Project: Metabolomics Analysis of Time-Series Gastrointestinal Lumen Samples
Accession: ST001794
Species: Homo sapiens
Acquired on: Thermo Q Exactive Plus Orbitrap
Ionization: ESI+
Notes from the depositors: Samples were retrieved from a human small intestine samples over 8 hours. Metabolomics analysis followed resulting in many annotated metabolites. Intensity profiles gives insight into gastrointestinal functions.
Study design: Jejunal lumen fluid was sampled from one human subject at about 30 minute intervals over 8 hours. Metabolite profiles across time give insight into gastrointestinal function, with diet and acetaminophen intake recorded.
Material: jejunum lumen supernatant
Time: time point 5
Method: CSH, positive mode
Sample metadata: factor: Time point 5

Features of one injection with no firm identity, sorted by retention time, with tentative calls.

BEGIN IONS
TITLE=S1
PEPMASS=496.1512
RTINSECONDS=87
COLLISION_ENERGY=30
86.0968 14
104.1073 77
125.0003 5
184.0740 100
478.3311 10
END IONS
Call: Formula candidates: C24H28NNaO7P+ (score 0.55, explains 80%). If right, neutral C24H28NO7P, [M+Na]+. If C24H28NNaO7P+: peaks explained: 104.1073 C5H14NO+, 86.0968 C5H12N+. The spectrum may be mixed.

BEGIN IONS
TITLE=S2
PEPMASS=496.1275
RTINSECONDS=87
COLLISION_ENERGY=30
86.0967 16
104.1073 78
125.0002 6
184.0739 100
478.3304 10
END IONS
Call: Fragments with one fitting formula: 104.1073 C5H14NO+, 86.0967 C5H12N+. Commonly read as 104.1073 (choline), though other structures fit. The spectrum may be mixed.

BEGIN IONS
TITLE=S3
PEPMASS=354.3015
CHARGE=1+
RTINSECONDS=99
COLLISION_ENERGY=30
71.0858 53 C5H11+
72.0891 11
81.0700 35 C6H9+
82.0736 13
85.1014 31 C6H13+
89.0599 43
93.0702 16 C7H9+
94.0735 11
95.0857 17 C7H11+
96.0889 10
107.0856 11 C8H11+
109.1012 15 C8H13+
114.9567 7
116.8916 6
121.0650 100 C8H9O+
121.1015 13 C9H13+
122.0683 48
122.1052 7
123.1171 6 C9H15+
127.0448 6
133.0864 15
135.1170 11 C10H15+
146.1049 7
149.1327 12 C11H17+
150.1362 10
165.0914 38 C10H13O2+ (loss of C11H27NO)
166.0948 37
174.1357 7
227.1271 24
228.1315 42
244.2147 35
261.2203 10
262.2254 91
336.2635 12
344.1140 7
END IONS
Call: C21H40NO3+; most likely C21H36O3 as [M+NH4]+. No structure assigned. (p = 0.89)

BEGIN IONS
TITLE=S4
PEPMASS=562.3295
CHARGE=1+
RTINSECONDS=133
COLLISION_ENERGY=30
86.0967 18 C5H12N+
104.1073 100 C5H14NO+
197.9254 10
503.2544 34 C23H45KO7P+ (loss of C3H9N)
562.3273 23 C26H54KNO7P+ (precursor)
END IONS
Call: A weak lead: LPC 18:0, C26H54NO7P, [M+K]+. (p = 0.56)

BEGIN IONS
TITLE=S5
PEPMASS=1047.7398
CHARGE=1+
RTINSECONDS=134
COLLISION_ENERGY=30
86.0966 12 C5H12N+
104.1073 88 C5H14NO+
125.0007 6 C2H6O4P+
184.0740 92 C5H15NO4P+
506.3625 15 C26H53NO6P+
524.3727 100
1047.7278 15 C52H109N2O14P2+ (precursor)
END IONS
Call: Composition C52H109N2O14P2+; not identified further. Class: Glycerophospholipids. (p = 0.99)

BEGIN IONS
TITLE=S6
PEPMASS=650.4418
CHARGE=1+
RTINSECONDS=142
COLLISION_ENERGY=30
86.0968 9 C5H12N+
184.0740 100 C5H15NO4P+
650.4397 13 C33H65NO9P+ (precursor)
END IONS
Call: A weak lead: PC 25:1;O, C33H65NO9P, [M]+. (p = 0.70)

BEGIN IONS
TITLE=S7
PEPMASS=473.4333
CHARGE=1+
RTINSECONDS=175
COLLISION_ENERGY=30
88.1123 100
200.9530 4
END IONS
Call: Formula candidates: C27H57N2O4+ (score 0.84, explains 73%). Fragments with one fitting formula: 88.1123 C5H14N+.

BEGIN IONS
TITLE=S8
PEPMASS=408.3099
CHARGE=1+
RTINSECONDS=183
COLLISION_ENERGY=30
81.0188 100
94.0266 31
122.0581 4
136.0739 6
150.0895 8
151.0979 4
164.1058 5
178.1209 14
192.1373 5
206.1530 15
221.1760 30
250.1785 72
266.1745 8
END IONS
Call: Formula candidates: C22H43NNaO4+ (score 0.14, explains 68%).

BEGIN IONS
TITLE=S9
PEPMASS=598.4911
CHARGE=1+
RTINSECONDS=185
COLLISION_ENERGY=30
71.0858 18 C5H11+
85.1016 10 C6H13+
89.0600 100
97.1016 6 C7H13+
130.9543 4
133.0861 57
176.8222 4
176.8398 4
177.1130 28
363.2827 5
371.2292 11 C16H35O9+
581.4625 24
598.4911 7 C31H68NO9+ (precursor)
END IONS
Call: [M+NH4]+ of C31H64O9; a weak lead is CCCCCCCCCCCCCCCOCCOCCOCCOCCOCCOCCOCCOCCO or something close to it. Class: Organooxygen compounds. (p = 0.66).
Possible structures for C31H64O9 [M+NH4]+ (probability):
  CCCCCCCCCCCCCCCOCCOCCOCCOCCOCCOCCOCCOCCO 0.66
  none of these 0.34

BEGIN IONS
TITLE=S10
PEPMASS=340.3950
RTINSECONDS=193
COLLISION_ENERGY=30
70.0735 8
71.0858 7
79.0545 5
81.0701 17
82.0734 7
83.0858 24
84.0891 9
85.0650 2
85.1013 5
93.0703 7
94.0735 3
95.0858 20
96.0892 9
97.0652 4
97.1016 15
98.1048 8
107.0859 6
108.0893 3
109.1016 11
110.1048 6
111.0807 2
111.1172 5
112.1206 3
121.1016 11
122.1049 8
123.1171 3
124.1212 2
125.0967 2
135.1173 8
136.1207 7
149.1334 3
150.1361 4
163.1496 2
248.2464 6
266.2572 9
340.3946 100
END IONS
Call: Formula candidates: C23H50N+ (score 0.66, explains 56%). If C23H50N+: peaks explained: 111.1172 C8H15+, 97.1016 C7H13+, 85.1013 C6H13+, 83.0858 C6H11+, 71.0858 C5H11+. The spectrum may be mixed.

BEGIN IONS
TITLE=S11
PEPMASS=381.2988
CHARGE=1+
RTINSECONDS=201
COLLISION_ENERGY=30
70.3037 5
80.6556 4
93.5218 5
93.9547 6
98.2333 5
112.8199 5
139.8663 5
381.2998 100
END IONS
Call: Composition C21H42NaO4+; not identified further. This scan alone may not settle the call.

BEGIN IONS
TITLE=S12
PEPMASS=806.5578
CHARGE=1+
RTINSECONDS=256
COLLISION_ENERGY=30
86.0965 8 C5H12N+
184.0741 100 C5H15NO4P+
661.4647 4
END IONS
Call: C42H81NO11P+; most likely C42H80NO11P as [M+H]+. No structure assigned. Class: Glycerophospholipids. (p = 0.77)

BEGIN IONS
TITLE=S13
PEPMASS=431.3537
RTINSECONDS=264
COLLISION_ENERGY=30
71.0858 12 C5H11+
85.1016 12 C6H13+
90.9769 42
151.0762 24 C9H11O2+
158.9646 27
165.0552 11 C9H9O3+
165.0922 5 C10H13O2+
167.0709 100 C9H11O3+
177.0921 5 C11H13O2+
179.0706 5 C10H11O3+
189.0926 8 C12H13O2+
193.0869 12 C11H13O3+
203.1067 5 C13H15O2+
207.1027 21 C12H15O3+
221.1181 10 C13H17O3+
226.9524 32
235.1350 5
413.3429 9 C28H45O2+ (loss of H2O)
431.3520 70 C28H47O3+ (precursor)
END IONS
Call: Best ion formula, uncertain: C28H47O3+. (p = 0.68).
Possible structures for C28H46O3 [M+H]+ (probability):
  CC(=CCC1=C(O)C(C)=C(C)C(=O)C1=O)CCCC(C)CCCC(C)CCCC(C)C 0.28
  CC1=C(C)C2=C(CCC(C)(CCCC(C)CCCC(C)CCCC(C)C)O2)C(=O)C1=O 0.16
  COC1=C(CC=C(C)CCCC(C)CCCC(C)CCCC(C)C)C(=O)C(C)=CC1=O 0.04
  none of these 0.52

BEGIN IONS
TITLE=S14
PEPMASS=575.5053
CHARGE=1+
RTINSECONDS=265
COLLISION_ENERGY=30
71.0858 13 C5H11+
79.0546 5 C6H7+
81.0701 28 C6H9+
83.0859 10 C6H11+
85.1016 10 C6H13+
93.0702 5 C7H9+
93.9575 2
95.0857 30 C7H11+
97.1017 4 C7H13+
109.1015 12 C8H13+
123.1171 4 C9H15+
147.1183 3 C11H15+
239.2379 4 C16H31O+
263.2360 3
304.1838 10
328.2800 3
380.9329 3
384.7261 2
480.9233 3
483.8887 3
575.5055 100 C37H67O4+ (precursor)
END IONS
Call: Best ion formula, uncertain: C37H67O4+.

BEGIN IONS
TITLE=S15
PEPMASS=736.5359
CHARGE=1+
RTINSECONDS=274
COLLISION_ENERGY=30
184.1248 1 C14H16+•
482.3099 1 C24H45NNaO7+
736.5353 100 C40H75NNaO9+ (precursor)
END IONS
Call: A weak lead: HexCer 34:2;O3, C40H75NO9, [M+Na]+. Another ion of the same compound would help confirm this. (p = 0.68)

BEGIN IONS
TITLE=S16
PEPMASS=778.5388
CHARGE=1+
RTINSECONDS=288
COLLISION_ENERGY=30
86.0967 39 C5H12N+
93.0698 8 C7H9+
102.1279 4 C6H16N+
146.9823 82 C2H5NaO4P+
573.4894 14 C37H65O4+
595.3588 4
595.4707 84
719.4638 72 C39H69NaO8P+ (loss of C3H9N)
778.5385 100 C42H78NNaO8P+ (precursor)
END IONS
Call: Best ion formula, uncertain: C42H78NNaO8P+. (p = 0.51)
